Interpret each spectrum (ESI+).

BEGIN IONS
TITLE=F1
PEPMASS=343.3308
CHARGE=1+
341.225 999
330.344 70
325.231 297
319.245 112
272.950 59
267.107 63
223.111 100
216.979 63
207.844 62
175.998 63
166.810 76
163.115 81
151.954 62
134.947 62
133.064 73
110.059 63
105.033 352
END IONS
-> Best ion formula, uncertain: C20H43N2O2+. This scan alone may not settle the call. Elutes at 746 s.

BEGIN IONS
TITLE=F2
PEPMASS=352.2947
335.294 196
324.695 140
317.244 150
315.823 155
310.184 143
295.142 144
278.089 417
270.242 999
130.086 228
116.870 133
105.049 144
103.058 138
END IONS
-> Fragments: 270.242 C16H32NO2+, 130.086 C6H12NO2+. Best ion formula, uncertain: C20H38N3O2+. Elutes at 750 s.

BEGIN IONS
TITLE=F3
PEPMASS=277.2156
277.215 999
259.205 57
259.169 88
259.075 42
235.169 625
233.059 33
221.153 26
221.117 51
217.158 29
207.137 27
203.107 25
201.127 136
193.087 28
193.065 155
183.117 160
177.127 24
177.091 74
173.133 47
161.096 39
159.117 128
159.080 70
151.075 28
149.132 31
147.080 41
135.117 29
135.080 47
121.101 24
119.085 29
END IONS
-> Losses from the precursor: C3H6 to 235.169. Fragment formulas: 235.169 C15H23O2+, 177.091 C11H13O2+, 159.117 C12H15+. Best ion formula, uncertain: C18H29O2+. Elutes at 758 s.

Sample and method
Species: Homo sapiens
Instrument: LTQ Orbitrap Velos
Preparation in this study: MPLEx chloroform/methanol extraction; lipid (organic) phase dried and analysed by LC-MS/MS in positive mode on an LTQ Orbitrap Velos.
Sample: material: Calu-3 2B4 cells; time: 12 hours; treatment: MERS-CoV delta4b mutant infection; method: lipidomics, positive mode
Title: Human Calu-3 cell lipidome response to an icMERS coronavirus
